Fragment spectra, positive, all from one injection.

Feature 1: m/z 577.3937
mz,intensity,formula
80.0549,2,
81.0703,1,C6H9+
83.0860,1,C6H11+
87.0445,4,C4H7O2+
89.0601,22,C4H9O2+
90.0635,1,
93.0701,1,
95.0859,2,C7H11+
97.1014,2,C7H13+
99.0444,1,
101.0600,1,C5H9O2+
102.0679,2,
107.0706,1,
107.0858,1,
109.1013,1,C8H13+
113.0599,1,
117.0910,1,
121.1011,1,
124.0806,1,
125.0962,1,
131.0701,1,
133.0858,12,
134.0894,1,
146.0938,1,
175.0964,1,
177.1120,3,
189.1112,1,
221.1374,1,
239.1482,1,
283.1748,1,
309.2780,7,C18H38NaO2+
310.2814,1,
447.3463,1,
577.3918,100,C28H58NaO10+ precursor
Call: Ion C28H58NaO10+, likely [M+Na]+ of C28H58O10; structure open. This ion alone may not settle the call. (p = 0.80). Elutes at 5.1 min.

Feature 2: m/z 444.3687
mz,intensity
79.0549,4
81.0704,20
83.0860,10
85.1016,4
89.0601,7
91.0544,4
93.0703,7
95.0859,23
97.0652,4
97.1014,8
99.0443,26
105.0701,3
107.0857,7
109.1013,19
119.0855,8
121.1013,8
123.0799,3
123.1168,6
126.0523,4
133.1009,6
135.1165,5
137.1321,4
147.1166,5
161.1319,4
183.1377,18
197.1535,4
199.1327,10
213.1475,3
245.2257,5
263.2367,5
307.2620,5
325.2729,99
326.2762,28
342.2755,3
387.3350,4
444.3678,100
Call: Small ions: 135.1165 C10H15+, 123.1168 C9H15+, 121.1013 C9H13+, 119.0855 C9H11+, 109.1013 C8H13+, 107.0857 C8H11+, 99.0443 C5H7O2+, 97.1014 C7H13+, 95.0859 C7H11+, 93.0703 C7H9+, 89.0601 C4H9O2+, 83.0860 C6H11+, 81.0704 C6H9+. Formula: undetermined. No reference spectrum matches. Elutes at 5.1 min.

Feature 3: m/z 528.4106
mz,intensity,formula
81.0703,2,
83.0860,8,C6H11+
85.1016,37,C6H13+
86.1049,2,
87.0444,7,C4H7O2+
89.0601,100,C4H9O2+
90.0634,5,
97.1015,2,
99.1171,4,C7H15+
107.0707,2,
117.0911,7,C6H13O2+
131.0701,2,
133.0858,70,
134.0891,5,
135.1015,1,
141.1635,6,C10H21+
161.1168,1,
175.0965,1,
177.1119,24,
178.1153,2,
185.1536,2,
185.1898,2,
221.1379,5,C10H21O5+
229.2157,6,C14H29O2+
239.1481,2,
273.2419,6,C16H33O3+
274.2458,1,
283.1746,3,
309.2775,2,
327.1998,2,
371.2265,8,
372.2302,2,
447.3472,3,
511.3837,13,C26H55O9+ loss of NH3
512.3874,6,
528.4097,3,C26H58NO9+ precursor
Call: Tentatively CCCCCCCCCCOCCOCCOCCOCCOCCOCCOCCOCCO or a related isomer (C26H54O9, [M+NH4]+). Class: Organooxygen compounds. (p = 0.57). Elutes at 5.1 min.
Possible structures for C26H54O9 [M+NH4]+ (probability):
CCCCCCCCCCOCCOCCOCCOCCOCCOCCOCCOCCO, p=57%
something else, p=43%

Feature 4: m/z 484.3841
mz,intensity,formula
81.0704,2,
83.0860,8,C6H11+
85.1016,37,C6H13+
86.1049,3,
87.0445,5,C4H7O2+
89.0601,100,C4H9O2+
90.0634,5,
95.0858,2,
97.1015,2,
99.1171,4,C7H15+
102.0679,1,
107.0705,2,
107.0856,1,
117.0911,6,C6H13O2+
131.0701,2,
133.0858,69,
134.0892,5,
141.1635,5,C10H21+
177.1119,22,
178.1153,2,
185.1538,1,
185.1897,2,
195.1218,1,
221.1379,5,C10H21O5+
229.2158,6,C14H29O2+
230.2199,1,
239.1483,3,
273.2417,6,
274.2454,1,
283.1745,3,
327.2005,13,
328.2044,2,
447.3466,3,
467.3573,20,C24H51O8+ loss of NH3
468.3607,8,
484.3851,2,C24H54NO8+ precursor
Call: Tentatively CCCCCCCCCCOCCOCCOCCOCCOCCOCCOCCO or a related isomer (C24H50O8, [M+NH4]+). Class: Organooxygen compounds. (p = 0.51). Elutes at 5.1 min.
Possible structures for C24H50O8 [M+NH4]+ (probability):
CCCCCCCCCCOCCOCCOCCOCCOCCOCCOCCO, p=51%
something else, p=49%

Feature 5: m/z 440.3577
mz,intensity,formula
80.0550,2,
81.0704,3,
83.0860,9,C6H11+
85.1017,38,C6H13+
86.1050,3,
87.0445,5,C4H7O2+
89.0601,100,C4H9O2+
90.0634,5,
95.0859,2,
97.1015,3,
99.0445,1,
99.1172,4,C7H15+
102.0679,2,
107.0706,2,
107.0857,2,
109.1013,2,
117.0912,3,
121.1011,1,
133.0859,66,
134.0892,5,
141.1636,5,C10H21+
151.0964,2,
177.1119,22,
178.1151,2,
185.1900,2,
195.1224,3,
221.1379,3,
229.2159,6,C14H29O2+
239.1484,3,
273.2420,4,
283.1745,21,
284.1779,3,
323.2578,2,
338.3043,2,
423.3310,28,C22H47O7+ loss of NH3
424.3346,9,
Call: Tentatively CCCCCCCCCCOCCOCCOCCOCCOCCOCCO or a related isomer (C22H46O7, [M+NH4]+). (p = 0.51). Elutes at 5.2 min.
Possible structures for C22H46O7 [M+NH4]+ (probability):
CCCCCCCCCCOCCOCCOCCOCCOCCOCCO, p=40%
CC(C)CCCCCCCOCCOCCOCCOCCOCCOCCO, p=6%
something else, p=54%

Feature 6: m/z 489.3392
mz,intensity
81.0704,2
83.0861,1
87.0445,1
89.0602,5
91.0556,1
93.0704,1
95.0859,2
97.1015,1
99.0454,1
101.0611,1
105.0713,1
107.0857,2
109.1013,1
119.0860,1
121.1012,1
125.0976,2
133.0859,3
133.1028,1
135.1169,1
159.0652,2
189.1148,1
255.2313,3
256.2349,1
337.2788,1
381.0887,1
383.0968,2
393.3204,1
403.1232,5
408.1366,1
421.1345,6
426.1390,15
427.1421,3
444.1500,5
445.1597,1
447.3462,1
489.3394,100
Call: The ion is C24H50NaO8+. This ion alone may not settle the call. Elutes at 5.2 min.

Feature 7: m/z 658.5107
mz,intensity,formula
83.0861,3,
85.1017,23,C6H13+
86.1049,2,
87.0445,10,C4H7O2+
89.0602,100,C4H9O2+
90.0634,4,
97.1015,3,
99.1171,4,
103.0393,3,
107.0707,1,
111.1170,3,
113.1326,3,
117.0911,9,C6H13O2+
125.1326,1,
127.1480,3,
131.0703,3,
133.0859,70,
134.0892,5,
135.1017,1,
161.1169,2,
175.0964,2,
177.1120,23,
178.1153,2,
183.2105,3,
221.1380,5,C10H21O5+
227.2001,2,
239.1486,1,
271.2630,3,
283.1747,3,
315.2892,4,
447.3459,3,
459.2791,4,C20H43O11+
460.2810,1,
641.4836,6,C33H69O11+ loss of NH3
642.4877,2,
658.5115,4,C33H72NO11+ precursor
Call: Tentatively C13-Alcohol-10-ethoxylate, CCCCCCCCCCCCCOCCOCCOCCOCCOCCOCCOCCOCCOCCOCCO or a related isomer (C33H68O11, [M+NH4]+). (p = 0.52). Elutes at 5.5 min.
Possible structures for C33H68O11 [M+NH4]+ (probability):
C13-Alcohol-10-ethoxylate, CCCCCCCCCCCCCOCCOCCOCCOCCOCCOCCOCCOCCOCCOCCO, p=41%
CC(C)CCCCCCCCCCOCCOCCOCCOCCOCCOCCOCCOCCOCCOCCO, p=5%
something else, p=54%

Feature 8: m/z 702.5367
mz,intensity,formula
83.0860,3,
85.1017,22,C6H13+
86.1049,1,
87.0445,12,C4H7O2+
89.0601,100,C4H9O2+
90.0634,4,
97.1015,3,
99.1171,4,
107.0705,1,
111.1170,3,
113.1326,3,
117.0911,9,C6H13O2+
125.1325,1,
127.1480,2,
131.0703,4,
133.0859,65,
134.0892,5,
135.1014,1,
161.1170,2,
175.0965,2,
177.1119,22,
178.1154,2,
183.2105,3,
221.1380,4,C10H21O5+
227.1272,1,
227.2005,1,
265.1624,1,
271.2626,3,
283.1748,2,
309.2776,1,
315.2885,3,
447.3457,2,
503.3059,3,
685.5087,4,
686.5115,2,
702.5381,4,C35H76NO12+ precursor
Call: Ion C35H76NO12+, likely [M+NH4]+ of C35H72O12; structure open. (p = 0.80). Elutes at 5.5 min.
Possible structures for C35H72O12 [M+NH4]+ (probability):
CCCCCCCCCCCCCOCCOCCOCCOCCOCCOCCOCCOCCOCCOCCOCCO, p=47%
CC(C)CCCCCCCCCCOCCOCCOCCOCCOCCOCCOCCOCCOCCOCCOCCO, p=4%
something else, p=49%

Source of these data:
Listed for the study as a whole: Homo sapiens, environmental samples
MS platform: Orbitrap (Q-Exactive)
Study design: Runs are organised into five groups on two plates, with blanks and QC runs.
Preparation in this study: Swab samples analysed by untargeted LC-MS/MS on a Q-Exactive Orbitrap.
Material: swab
Accession: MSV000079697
